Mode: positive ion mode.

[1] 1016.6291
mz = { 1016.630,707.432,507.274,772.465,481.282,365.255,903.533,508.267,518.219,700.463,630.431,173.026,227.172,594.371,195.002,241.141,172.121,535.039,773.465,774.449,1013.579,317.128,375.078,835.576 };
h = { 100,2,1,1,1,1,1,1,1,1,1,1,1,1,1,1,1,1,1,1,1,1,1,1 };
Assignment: Tentatively Lipopeptide NO, CC(C)CCCCCCC1CC(=O)NC(CCC(=O)O)C(=O)NC(CC(C)C)C(=O)NC(CC(C)C)C(=O)NC(C(C)C)C(=O)NC(CC(=O)O)C(=O)NC(CC(C)C)C(=O)NC(CC(C)C)C(=O)O1 or a related isomer (C50H87N7O13, [M+Na]+). This ion alone may not settle the call. RT 430 s.
Assigned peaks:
172.121 = C6H14N5O+
1016.630 = C50H87N7NaO13+ (precursor)

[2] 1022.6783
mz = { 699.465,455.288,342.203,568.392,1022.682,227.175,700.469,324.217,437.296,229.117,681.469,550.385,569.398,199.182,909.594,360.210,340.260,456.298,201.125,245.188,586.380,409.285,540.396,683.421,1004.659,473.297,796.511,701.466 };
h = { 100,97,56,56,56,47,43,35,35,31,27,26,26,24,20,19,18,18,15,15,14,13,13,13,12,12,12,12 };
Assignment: Tentatively [Leu4]Surfactin, CC(C)CCCCCCCC1CC(=O)NC(CCC(=O)O)C(=O)NC(CC(C)C)C(=O)NC(CC(C)C)C(=O)NC(CC(C)C)C(=O)NC(CC(=O)O)C(=O)NC(CC(C)C)C(=O)NC(CC(C)C)C(=O)O1 or a related isomer (C52H91N7O13, [M+H]+). Likely class: Peptidomimetics. RT 449 s.
Assigned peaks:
199.182 = C11H23N2O+
201.125 = C9H17N2O3+
227.175 = C12H23N2O2+
245.188 = C12H25N2O3+
340.260 = C18H34N3O3+
1004.659 = C52H90N7O12+
1022.682 = C52H92N7O13+ (precursor)

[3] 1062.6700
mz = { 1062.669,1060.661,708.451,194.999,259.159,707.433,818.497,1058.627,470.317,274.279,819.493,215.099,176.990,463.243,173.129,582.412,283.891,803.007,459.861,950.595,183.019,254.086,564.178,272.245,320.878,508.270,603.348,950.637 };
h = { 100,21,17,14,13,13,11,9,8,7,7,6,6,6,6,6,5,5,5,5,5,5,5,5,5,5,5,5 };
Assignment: Ion C52H93N7NaO14+, likely [M+Na]+ of C52H93N7O14; structure open. Likely class: Carboxylic acids and derivatives. This ion alone may not settle the call. RT 417 s.
Assigned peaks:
272.245 = C13H30N5O+
1062.669 = C52H93N7NaO14+ (precursor)

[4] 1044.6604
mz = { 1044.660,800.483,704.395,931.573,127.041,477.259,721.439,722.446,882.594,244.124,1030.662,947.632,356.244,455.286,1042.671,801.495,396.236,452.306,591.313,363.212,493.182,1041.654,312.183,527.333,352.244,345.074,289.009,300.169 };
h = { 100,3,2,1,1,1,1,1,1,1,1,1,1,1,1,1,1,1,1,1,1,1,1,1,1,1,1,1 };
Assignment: [M+Na]+ of C52H91N7O13; probably Surfactin B, CC(C)CCCCCCCCC1CC(=O)NC(CCC(=O)O)C(=O)NC(CC(C)C)C(=O)NC(CC(C)C)C(=O)NC(C(C)C)C(=O)NC(CC(=O)O)C(=O)NC(CC(C)C)C(=O)NC(CC(C)C)C(=O)O1 or a near isomer. Likely class: Peptidomimetics. A better scan would help confirm this. RT 450 s.
Chance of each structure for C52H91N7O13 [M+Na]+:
Surfactin B, CC(C)CCCCCCCCC1CC(=O)NC(CCC(=O)O)C(=O)NC(CC(C)C)C(=O)NC(CC(C)C)C(=O)NC(C(C)C)C(=O)NC(CC(=O)O)C(=O)NC(CC(C)C)C(=O)NC(CC(C)C)C(=O)O1 0.22
Surfactin, CCCCCCCCCCCC1CC(=O)NC(CCC(=O)O)C(=O)NC(CC(C)C)C(=O)NC(CC(C)C)C(=O)NC(C(C)C)C(=O)NC(CC(=O)O)C(=O)NC(CC(C)C)C(=O)NC(CC(C)C)C(=O)O1 0.08
[Leu4]Surfactin, CC(C)CCCCCCCC1CC(=O)NC(CCC(=O)O)C(=O)NC(CC(C)C)C(=O)NC(CC(C)C)C(=O)NC(CC(C)C)C(=O)NC(CC(=O)O)C(=O)NC(CC(C)C)C(=O)NC(CC(C)C)C(=O)O1 0.04
something else 0.66
Assigned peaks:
127.041 = C6H7O3+
244.124 = C5H18N5O6+
1044.660 = C52H91N7NaO13+ (precursor)

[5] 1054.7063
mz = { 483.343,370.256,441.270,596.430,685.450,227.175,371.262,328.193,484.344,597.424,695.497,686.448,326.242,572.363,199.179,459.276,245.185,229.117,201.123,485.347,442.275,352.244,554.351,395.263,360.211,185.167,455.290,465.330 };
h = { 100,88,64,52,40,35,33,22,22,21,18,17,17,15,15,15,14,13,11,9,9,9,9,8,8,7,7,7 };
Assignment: Tentatively CCC(C)CCCCCCCCC(O)CC(=O)NC(CCC(=O)O)C(=O)NC(CC(C)C)C(=O)NC(CC(C)C)C(=O)NC(C(=O)NC(CC(=O)O)C(=O)NC(CC(C)C)C(=O)NC(CC(C)C)C(=O)O)C(C)C or a related isomer (C53H95N7O14, [M+H]+). Likely class: Carboxylic acids and derivatives. RT 427 s.
Chance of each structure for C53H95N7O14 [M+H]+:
Gageostatin B, CCC(C)CC(C)CCCCCC(O)CC(=O)NC(CCC(=O)O)C(=O)NC(CC(C)C)C(=O)NC(CC(C)C)C(=O)NC(C(=O)NC(CC(=O)O)C(=O)NC(CC(C)C)C(=O)NC(CC(C)C)C(=O)O)C(C)C 0.10
CCC(C)CCCCCCCCC(O)CC(=O)NC(CCC(=O)O)C(=O)NC(CC(C)C)C(=O)NC(CC(C)C)C(=O)NC(C(=O)NC(CC(=O)O)C(=O)NC(CC(C)C)C(=O)NC(CC(C)C)C(=O)O)C(C)C 0.09
CC(C)CCCCCCCCCC(O)CC(=O)NC(CCC(=O)O)C(=O)NC(CC(C)C)C(=O)NC(CC(C)C)C(=O)NC(C(=O)NC(CC(=O)O)C(=O)NC(CC(C)C)C(=O)NC(CC(C)C)C(=O)O)C(C)C 0.08
something else 0.73
Assigned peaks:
185.167 = C10H21N2O+
227.175 = C12H23N2O2+

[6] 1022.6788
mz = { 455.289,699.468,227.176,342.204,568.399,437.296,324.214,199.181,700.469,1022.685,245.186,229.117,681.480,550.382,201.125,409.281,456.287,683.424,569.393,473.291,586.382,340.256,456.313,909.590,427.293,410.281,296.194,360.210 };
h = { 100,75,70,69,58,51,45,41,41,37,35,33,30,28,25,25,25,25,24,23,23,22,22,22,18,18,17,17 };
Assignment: Tentatively [Leu4]Surfactin, CC(C)CCCCCCCC1CC(=O)NC(CCC(=O)O)C(=O)NC(CC(C)C)C(=O)NC(CC(C)C)C(=O)NC(CC(C)C)C(=O)NC(CC(=O)O)C(=O)NC(CC(C)C)C(=O)NC(CC(C)C)C(=O)O1 or a related isomer (C52H91N7O13, [M+H]+). Likely class: Peptidomimetics. RT 451 s.
Assigned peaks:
199.181 = C11H23N2O+
201.125 = C9H17N2O3+
227.176 = C12H23N2O2+
245.186 = C12H25N2O3+
296.194 = C10H26N5O5+
340.256 = C13H34N5O5+
1022.685 = C52H92N7O13+ (precursor)

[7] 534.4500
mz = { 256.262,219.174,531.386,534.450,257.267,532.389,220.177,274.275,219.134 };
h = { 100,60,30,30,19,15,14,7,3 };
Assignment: Best ion formula, uncertain: C33H60NO4+. A better scan would help confirm this. RT 421 s.

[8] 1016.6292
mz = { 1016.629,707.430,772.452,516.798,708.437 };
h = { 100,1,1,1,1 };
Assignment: Tentatively Lipopeptide NO, CC(C)CCCCCCC1CC(=O)NC(CCC(=O)O)C(=O)NC(CC(C)C)C(=O)NC(CC(C)C)C(=O)NC(C(C)C)C(=O)NC(CC(=O)O)C(=O)NC(CC(C)C)C(=O)NC(CC(C)C)C(=O)O1 or a related isomer (C50H87N7O13, [M+Na]+). This ion alone may not settle the call. RT 432 s.

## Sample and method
Species: Bacillus subtilis
Mass spectrometer: maXis
Strain: EA-CB0015
Genotype: morphotype T
Project: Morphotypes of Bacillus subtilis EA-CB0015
